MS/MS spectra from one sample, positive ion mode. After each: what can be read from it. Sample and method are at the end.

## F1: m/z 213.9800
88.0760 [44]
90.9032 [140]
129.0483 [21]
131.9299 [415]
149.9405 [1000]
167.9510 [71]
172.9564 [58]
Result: Reads as inorganic or metal-containing ion. Retention time: 8.2 min.

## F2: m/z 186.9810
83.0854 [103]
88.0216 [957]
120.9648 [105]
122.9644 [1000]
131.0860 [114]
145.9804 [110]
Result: Losses from the precursor: CH2O2 + H2O to 122.9644. Retention time: 8.4 min.

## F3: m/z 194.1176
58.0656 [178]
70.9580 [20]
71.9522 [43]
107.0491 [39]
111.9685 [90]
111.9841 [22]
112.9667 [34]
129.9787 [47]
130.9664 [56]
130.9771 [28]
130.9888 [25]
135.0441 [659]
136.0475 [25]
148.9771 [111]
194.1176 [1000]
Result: Tentatively (4-carboxyphenyl)methyl-trimethylazanium, C[N+](C)(C)Cc1ccc(C(=O)O)cc1 (C11H16NO2, [M]+). Retention time: 8.2 min.
Peaks: 58.0656: C3H8N+ | 107.0491: C7H7O+ loss of C4H9NO | 135.0441: C8H7O2+ loss of C3H9N | 194.1176: precursor
Structure candidates for C11H16NO2 [M]+, most likely first: (4-carboxyphenyl)methyl-trimethylazanium, C[N+](C)(C)Cc1ccc(C(=O)O)cc1 (53%) | not listed (47%)

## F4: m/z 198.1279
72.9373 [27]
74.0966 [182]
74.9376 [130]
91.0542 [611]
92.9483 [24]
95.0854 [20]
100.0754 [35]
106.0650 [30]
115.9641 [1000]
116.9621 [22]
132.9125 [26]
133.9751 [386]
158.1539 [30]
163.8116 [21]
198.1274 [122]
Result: The ion is C14H16N+. Much of the strong signal is not assigned to this ion. Retention time: 8.3 min.

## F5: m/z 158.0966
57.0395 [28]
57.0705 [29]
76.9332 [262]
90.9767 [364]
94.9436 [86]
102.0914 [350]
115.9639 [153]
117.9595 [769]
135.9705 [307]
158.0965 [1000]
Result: Reads as inorganic or metal-containing ion. Retention time: 8.4 min.

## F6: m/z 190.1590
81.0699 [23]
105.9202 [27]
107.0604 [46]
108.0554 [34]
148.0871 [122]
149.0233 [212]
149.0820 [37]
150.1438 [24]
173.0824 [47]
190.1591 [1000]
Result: The ion is C13H20N+. This scan alone may not settle the call. Retention time: 8.3 min.

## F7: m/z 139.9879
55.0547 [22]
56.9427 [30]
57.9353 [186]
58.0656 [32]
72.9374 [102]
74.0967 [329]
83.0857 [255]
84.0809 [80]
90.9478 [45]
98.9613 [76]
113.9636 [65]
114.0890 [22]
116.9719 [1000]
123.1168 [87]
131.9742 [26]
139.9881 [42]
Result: Reads as inorganic or metal-containing ion. This scan alone may not settle the call. Retention time: 8.3 min.

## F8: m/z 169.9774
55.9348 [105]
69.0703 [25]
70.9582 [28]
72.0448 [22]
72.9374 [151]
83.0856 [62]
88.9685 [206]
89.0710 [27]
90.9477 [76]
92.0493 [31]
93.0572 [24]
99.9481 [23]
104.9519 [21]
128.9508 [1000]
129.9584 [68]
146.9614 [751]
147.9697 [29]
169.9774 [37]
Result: Reads as inorganic or metal-containing ion. Retention time: 8.4 min.

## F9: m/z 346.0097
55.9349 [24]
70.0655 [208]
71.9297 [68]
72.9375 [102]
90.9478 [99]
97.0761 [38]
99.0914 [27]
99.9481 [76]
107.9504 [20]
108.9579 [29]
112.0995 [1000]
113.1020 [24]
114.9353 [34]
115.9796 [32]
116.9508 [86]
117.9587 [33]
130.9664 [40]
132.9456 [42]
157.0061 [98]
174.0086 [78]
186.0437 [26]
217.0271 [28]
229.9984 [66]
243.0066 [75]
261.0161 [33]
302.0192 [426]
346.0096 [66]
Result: Likely iron adduct ion: FeC10H14N2O8+. Retention time: 8.3 min.

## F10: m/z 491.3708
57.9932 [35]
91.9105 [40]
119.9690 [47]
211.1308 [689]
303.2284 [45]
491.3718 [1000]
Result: Unknown. Retention time: 8.4 min.

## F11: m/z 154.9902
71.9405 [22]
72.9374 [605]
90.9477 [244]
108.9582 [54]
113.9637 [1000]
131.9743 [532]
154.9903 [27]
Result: Reads as inorganic or metal-containing ion. Retention time: 8.4 min.

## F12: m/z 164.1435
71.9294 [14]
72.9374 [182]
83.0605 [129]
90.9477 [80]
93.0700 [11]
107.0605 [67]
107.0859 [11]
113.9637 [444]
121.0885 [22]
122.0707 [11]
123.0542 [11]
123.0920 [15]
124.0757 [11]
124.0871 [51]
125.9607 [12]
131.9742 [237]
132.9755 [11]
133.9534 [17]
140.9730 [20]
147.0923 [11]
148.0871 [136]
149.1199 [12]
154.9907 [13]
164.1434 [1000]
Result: Reads as inorganic or metal-containing ion. This scan alone may not settle the call. Retention time: 8.3 min.

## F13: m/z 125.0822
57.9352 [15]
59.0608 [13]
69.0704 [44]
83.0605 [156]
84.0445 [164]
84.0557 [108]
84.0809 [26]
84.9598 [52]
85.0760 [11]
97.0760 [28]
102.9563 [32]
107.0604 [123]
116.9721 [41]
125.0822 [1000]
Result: Best ion formula, uncertain: C5H9N4+. Retention time: 8.4 min.

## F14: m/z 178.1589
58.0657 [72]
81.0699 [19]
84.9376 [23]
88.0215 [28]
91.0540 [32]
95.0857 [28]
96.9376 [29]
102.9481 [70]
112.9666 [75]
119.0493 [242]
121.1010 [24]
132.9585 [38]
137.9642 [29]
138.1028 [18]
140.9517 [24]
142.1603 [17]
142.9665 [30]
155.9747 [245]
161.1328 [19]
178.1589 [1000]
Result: Best ion formula, uncertain: C12H20N+. This scan alone may not settle the call. Retention time: 8.3 min.

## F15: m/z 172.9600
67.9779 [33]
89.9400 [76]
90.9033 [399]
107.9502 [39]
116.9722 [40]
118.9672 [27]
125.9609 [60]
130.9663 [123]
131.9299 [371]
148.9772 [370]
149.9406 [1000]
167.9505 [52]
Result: Reads as inorganic or metal-containing ion. Retention time: 8.3 min.

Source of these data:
Organism or sample type: Homo sapiens
MS platform: Q Exactive
Sample: material: blood plasma; clinical group: sleep deprivation; method: C18 positive mode Q Exactive; sampling clock time: 5:20; extract: methanol-water (4:1); time: Visit1
Study: ONR Primary - Human-Plasma
MassIVE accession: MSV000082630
